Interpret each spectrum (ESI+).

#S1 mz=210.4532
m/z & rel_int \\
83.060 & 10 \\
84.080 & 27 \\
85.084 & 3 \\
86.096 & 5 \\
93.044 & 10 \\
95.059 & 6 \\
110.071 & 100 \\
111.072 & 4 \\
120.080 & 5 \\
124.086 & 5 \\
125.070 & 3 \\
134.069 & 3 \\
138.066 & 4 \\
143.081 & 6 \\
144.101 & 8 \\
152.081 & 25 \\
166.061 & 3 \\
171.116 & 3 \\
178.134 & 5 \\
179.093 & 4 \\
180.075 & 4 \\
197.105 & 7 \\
No annotation. tR 0.6 min.

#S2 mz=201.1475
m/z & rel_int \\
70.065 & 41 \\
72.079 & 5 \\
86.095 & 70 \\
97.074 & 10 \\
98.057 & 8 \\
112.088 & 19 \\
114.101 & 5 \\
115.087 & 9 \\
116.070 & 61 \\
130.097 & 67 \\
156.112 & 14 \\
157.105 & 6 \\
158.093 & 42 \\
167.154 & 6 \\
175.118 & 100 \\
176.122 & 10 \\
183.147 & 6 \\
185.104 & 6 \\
Unknown. tR 0.7 min.

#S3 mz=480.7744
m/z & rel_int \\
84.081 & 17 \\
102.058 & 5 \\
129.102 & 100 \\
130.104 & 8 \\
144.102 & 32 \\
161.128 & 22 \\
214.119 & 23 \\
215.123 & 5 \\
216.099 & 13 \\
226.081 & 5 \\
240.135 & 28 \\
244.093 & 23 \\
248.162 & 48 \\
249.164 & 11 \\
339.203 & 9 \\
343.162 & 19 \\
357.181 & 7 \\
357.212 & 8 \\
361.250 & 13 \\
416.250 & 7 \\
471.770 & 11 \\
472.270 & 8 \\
By mass alone: 144.102 C7H14NO2+, 84.081 C5H10N+. tR 1.6 min.

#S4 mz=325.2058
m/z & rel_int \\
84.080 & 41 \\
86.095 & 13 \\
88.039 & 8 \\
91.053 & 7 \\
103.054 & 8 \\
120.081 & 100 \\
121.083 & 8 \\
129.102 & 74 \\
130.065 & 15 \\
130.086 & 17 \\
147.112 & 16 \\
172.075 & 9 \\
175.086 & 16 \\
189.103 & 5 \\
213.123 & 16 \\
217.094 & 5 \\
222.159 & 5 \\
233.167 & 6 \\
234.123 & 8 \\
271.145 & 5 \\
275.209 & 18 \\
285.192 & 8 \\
By mass alone: 88.039 C3H6NO2+, 86.095 C5H12N+, 84.080 C5H10N+. tR 1.1 min.

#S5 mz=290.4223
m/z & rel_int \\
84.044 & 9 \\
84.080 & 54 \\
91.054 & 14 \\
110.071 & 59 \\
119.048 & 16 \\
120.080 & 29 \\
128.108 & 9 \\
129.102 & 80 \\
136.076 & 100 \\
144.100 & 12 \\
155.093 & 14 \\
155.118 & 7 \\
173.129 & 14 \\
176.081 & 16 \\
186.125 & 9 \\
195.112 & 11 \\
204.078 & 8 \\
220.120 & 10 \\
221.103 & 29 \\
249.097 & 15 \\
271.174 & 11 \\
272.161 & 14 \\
By mass alone: 84.080 C5H10N+. tR 1.1 min.

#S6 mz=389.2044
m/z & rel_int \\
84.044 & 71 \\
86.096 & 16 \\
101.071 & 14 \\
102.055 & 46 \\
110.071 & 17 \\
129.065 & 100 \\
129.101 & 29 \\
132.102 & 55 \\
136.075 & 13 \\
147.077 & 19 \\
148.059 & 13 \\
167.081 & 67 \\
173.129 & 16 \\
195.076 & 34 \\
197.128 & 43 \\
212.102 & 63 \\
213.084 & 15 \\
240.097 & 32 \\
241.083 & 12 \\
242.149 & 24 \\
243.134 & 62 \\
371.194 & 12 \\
Tentatively Glu-Gln-Leu, CC(C)CC(NC(=O)C(CCC(N)=O)NC(=O)C(N)CCC(=O)O)C(=O)O or a related isomer (C16H28N4O7, [M+H]+). tR 1.0 min.
Ranked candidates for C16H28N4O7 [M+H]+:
- Glu-Gln-Leu, CC(C)CC(NC(=O)C(CCC(N)=O)NC(=O)C(N)CCC(=O)O)C(=O)O 24%
- Glu-Gln-Ile, CCC(C)C(NC(=O)C(CCC(N)=O)NC(=O)C(N)CCC(=O)O)C(=O)O 6%
- Gln-Glu-Leu, CC(C)CC(NC(=O)C(CCC(=O)O)NC(=O)C(N)CCC(N)=O)C(=O)O 3%
- not listed 67%
Annotated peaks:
- 84.044 C4H6NO+
- 86.096 C5H12N+
- 101.071 C4H9N2O+
- 102.055 C4H8NO2+
- 129.065 C5H9N2O2+
- 132.102 C6H14NO2+
- 136.075 C8H10NO+
- 148.059 C5H10NO4+
- 167.081 C8H11N2O2+
- 173.129 C13H17+
- 212.102 C9H14N3O3+
- 213.084 C9H13N2O4+
- 242.149 C11H20N3O3+

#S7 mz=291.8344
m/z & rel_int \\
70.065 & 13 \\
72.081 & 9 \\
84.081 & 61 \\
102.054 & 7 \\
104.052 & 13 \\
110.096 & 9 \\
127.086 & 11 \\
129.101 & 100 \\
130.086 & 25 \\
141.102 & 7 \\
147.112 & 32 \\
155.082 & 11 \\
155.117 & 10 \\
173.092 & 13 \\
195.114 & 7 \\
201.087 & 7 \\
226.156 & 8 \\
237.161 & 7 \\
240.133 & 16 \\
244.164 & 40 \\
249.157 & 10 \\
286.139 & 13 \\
By mass alone: 84.081 C5H10N+, 72.081 C4H10N+, 70.065 C4H8N+. tR 0.6 min.

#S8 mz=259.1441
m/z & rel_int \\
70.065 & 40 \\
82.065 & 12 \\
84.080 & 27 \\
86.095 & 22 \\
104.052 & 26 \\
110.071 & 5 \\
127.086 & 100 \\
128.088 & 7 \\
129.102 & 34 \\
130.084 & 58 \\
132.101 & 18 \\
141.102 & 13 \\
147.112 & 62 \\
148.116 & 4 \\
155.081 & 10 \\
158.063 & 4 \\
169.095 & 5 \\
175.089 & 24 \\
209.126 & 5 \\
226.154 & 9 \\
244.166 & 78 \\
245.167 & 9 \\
By mass alone: 86.095 C5H12N+, 84.080 C5H10N+, 82.065 C5H8N+, 70.065 C4H8N+. tR 0.4 min.

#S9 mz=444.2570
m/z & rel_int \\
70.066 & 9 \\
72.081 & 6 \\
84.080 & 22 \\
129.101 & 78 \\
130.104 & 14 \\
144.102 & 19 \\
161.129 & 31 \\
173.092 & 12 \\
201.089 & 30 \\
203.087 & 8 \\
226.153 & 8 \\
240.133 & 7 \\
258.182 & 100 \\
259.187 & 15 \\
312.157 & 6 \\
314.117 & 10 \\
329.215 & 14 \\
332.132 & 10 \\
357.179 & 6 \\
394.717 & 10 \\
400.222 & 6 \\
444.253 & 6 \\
By mass alone: 84.080 C5H10N+, 72.081 C4H10N+, 70.066 C4H8N+. tR 1.4 min.

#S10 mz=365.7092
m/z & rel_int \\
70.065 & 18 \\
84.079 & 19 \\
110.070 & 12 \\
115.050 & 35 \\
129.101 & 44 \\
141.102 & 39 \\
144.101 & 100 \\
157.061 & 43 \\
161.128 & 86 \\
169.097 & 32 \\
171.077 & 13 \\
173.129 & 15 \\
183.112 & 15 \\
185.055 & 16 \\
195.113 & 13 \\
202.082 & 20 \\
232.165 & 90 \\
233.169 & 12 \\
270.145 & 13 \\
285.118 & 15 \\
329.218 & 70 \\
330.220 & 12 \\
By mass alone: 84.079 C5H10N+, 70.065 C4H8N+. tR 0.9 min.

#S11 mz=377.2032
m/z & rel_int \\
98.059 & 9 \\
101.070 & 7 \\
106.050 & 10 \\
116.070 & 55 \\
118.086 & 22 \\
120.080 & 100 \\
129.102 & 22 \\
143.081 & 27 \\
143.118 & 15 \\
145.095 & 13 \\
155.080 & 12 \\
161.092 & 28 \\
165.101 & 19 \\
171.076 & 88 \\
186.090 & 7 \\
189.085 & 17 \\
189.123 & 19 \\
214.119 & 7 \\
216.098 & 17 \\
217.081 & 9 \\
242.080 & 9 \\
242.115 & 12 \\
Ion C15H29N4O7+, likely [M+H]+ of C15H28N4O7; structure open. A better scan would help confirm this. tR 0.5 min.
Ranked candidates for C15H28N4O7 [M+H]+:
- CC(NC(=O)C(NC(=O)C(N)CO)C(C)O)C(=O)NC(C(=O)O)C(C)C (in silico) 16%
- not listed 84%
Annotated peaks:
- 98.059 C5H8NO+
- 101.070 C4H9N2O+
- 106.050 C3H8NO3+
- 116.070 C5H10NO2+
- 118.086 C5H12NO2+
- 143.081 C6H11N2O2+
- 143.118 C7H15N2O+
- 145.095 C6H13N2O2+
- 155.080 C7H11N2O2+
- 161.092 C6H13N2O3+
- 165.101 C9H13N2O+
- 171.076 C7H11N2O3+
- 186.090 C12H12NO+
- 189.085 C7H13N2O4+
- 189.123 C8H17N2O3+
- 214.119 C14H16NO+

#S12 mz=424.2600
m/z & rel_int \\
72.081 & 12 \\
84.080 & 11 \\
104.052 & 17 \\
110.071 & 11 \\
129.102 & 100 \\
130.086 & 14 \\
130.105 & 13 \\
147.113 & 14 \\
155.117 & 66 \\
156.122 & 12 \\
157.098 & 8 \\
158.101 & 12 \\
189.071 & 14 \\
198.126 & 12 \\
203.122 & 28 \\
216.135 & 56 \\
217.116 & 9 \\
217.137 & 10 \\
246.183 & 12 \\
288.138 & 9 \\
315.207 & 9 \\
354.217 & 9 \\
By mass alone: 84.080 C5H10N+, 72.081 C4H10N+. tR 1.9 min.

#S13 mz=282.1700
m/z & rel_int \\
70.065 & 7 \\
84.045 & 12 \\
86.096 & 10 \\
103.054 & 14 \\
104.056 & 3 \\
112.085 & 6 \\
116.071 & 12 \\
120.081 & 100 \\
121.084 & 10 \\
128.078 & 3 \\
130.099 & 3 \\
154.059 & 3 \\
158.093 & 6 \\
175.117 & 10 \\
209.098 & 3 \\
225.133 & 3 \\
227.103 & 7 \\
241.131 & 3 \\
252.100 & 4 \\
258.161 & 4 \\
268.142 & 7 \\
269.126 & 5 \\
By mass alone: 116.071 C5H10NO2+, 86.096 C5H12N+, 84.045 C4H6NO+, 70.065 C4H8N+. Candidate ion formulas, none certain: C15H24NO4+ (74% of fragment height). tR 1.5 min.

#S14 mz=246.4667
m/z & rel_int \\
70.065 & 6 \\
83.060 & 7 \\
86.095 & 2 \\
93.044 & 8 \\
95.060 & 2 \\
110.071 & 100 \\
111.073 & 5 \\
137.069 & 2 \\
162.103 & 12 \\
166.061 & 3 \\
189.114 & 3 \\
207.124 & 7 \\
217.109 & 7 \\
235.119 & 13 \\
Unassigned. tR 0.7 min.

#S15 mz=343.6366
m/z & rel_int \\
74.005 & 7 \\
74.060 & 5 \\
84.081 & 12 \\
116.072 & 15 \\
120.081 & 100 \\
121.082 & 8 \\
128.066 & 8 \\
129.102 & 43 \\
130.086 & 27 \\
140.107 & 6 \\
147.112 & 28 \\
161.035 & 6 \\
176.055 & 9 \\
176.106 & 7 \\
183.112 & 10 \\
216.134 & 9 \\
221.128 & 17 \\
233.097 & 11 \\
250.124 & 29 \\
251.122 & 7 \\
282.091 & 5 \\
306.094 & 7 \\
By mass alone: 140.107 C8H14NO+, 84.081 C5H10N+, 74.060 C3H8NO+. tR 1.2 min.

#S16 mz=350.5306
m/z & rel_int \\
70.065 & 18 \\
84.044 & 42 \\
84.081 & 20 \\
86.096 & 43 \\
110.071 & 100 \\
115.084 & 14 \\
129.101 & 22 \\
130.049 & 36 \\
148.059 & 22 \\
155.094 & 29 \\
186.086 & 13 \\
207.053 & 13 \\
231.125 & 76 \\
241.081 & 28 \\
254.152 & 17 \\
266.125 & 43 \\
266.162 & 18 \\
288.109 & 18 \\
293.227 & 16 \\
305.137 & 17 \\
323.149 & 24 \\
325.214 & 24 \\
By mass alone: 115.084 C5H11N2O+, 86.096 C5H12N+, 84.081 C5H10N+, 70.065 C4H8N+. tR 2.2 min.

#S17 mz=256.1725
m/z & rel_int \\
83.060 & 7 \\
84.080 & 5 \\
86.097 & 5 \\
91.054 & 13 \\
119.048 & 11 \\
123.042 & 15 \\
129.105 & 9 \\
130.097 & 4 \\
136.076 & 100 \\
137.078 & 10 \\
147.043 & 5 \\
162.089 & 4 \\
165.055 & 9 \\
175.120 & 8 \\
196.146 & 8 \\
By mass alone: 86.097 C5H12N+, 84.080 C5H10N+. Candidate ion formulas, none certain: C14H26NOS+ (44% of fragment height). tR 1.7 min.

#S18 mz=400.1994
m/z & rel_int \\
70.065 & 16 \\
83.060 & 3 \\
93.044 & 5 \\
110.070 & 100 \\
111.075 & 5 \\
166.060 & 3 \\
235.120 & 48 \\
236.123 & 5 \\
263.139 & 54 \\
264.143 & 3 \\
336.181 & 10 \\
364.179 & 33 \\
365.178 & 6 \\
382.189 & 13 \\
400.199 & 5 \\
Likely NC(Cc1cnc[nH]1)C(=O)N1CCCC1C(=O)NC(Cc1ccccc1)C(=O)O or a close isomer (C20H25N5O4, [M+H]+). Class: Polypeptides. tR 1.2 min.
Ranked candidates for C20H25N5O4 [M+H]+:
- NC(Cc1cnc[nH]1)C(=O)N1CCCC1C(=O)NC(Cc1ccccc1)C(=O)O 77%
- not listed 23%
Annotated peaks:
- 70.065 C4H8N+
- 93.044 C5H5N2+
- 110.070 C5H8N3+
- 235.120 C16H15N2+
- 336.181 C19H22N5O+ (CH2O2 + H2O lost)

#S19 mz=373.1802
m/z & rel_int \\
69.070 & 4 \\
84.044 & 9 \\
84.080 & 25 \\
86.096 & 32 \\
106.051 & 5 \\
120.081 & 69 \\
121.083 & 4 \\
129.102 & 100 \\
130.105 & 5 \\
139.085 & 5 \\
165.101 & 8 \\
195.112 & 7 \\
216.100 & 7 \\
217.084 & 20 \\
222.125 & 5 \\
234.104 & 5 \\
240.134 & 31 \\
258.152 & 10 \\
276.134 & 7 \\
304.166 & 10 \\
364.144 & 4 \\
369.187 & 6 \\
By mass alone: 86.096 C5H12N+, 84.080 C5H10N+. tR 2.0 min.

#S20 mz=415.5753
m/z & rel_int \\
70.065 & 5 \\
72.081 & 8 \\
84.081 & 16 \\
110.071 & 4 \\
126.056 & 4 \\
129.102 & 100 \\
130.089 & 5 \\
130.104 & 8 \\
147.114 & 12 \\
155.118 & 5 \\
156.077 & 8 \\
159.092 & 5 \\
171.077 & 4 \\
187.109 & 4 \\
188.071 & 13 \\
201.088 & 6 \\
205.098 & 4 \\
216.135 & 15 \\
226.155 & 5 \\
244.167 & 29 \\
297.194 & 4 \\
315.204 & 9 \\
By mass alone: 84.081 C5H10N+, 72.081 C4H10N+. tR 2.1 min.

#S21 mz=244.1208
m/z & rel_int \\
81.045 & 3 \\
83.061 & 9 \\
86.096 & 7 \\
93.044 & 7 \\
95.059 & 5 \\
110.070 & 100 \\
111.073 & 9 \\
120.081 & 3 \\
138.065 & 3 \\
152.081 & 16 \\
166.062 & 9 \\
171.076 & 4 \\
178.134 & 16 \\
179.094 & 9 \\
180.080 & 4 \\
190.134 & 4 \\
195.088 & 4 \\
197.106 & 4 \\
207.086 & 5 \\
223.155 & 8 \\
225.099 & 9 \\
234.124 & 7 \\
By mass alone: 86.096 C5H12N+, 83.061 C4H7N2+. tR 0.6 min.

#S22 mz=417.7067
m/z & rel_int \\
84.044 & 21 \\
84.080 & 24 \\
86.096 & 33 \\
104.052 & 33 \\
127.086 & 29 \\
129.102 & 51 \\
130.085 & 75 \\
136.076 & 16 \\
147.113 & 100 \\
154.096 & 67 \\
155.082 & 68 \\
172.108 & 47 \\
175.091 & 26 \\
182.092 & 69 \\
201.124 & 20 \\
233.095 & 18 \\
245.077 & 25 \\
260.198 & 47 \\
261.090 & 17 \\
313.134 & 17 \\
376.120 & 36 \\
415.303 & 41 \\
By mass alone: 86.096 C5H12N+, 84.080 C5H10N+. tR 2.2 min.

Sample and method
Species: Mus musculus
Mass spectrometer: impact
Run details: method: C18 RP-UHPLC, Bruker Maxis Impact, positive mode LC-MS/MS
